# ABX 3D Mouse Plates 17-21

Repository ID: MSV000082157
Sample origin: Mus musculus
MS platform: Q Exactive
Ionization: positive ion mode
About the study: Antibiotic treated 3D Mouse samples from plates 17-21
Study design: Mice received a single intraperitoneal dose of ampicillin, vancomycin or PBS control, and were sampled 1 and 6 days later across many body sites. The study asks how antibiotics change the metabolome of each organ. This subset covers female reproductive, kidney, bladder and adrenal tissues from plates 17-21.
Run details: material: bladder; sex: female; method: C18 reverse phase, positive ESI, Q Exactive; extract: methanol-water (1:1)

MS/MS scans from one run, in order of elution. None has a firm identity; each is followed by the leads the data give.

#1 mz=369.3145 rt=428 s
95.0859  6 C7H11+, 96.0208  4, 109.1006  6 C8H13+, 133.1007  9 C10H13+, 145.1008  7 C11H13+, 159.1164  5 C12H15+, 197.1313  6, 199.1479  12 C15H19+, 211.1477  10 C16H19+, 293.2421  6, 324.3245  11, 346.7144  7, 351.3045  32 C26H39+ (loss of H2O), 369.3146  100 C26H41O+ (precursor)
-> Tentative composition C26H41O+. Confidence 0.81.
Structure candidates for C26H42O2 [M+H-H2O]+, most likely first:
  CC(C)(O)CCCCC1CCC2C3=CC=C4CC(O)CCC4(C)C3CCC12C, p=0.11
  CC(C)CCCC(O)C1CCC2C3=CC=C4CC(O)CCC4(C)C3CCC21C, p=0.04
  CC(=O)CCCC(C)C1CCC2C3CC=C4CC(O)CCC4(C)C3CCC12C, p=0.04
  not listed, p=0.81

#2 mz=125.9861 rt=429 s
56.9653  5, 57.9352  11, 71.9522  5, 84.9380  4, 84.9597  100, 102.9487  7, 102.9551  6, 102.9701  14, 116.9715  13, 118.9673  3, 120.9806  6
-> Likely inorganic or metal-containing ion. Confidence 0.80.

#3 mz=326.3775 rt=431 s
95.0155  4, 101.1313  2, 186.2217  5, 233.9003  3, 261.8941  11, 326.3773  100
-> Tentative composition C22H48N+.
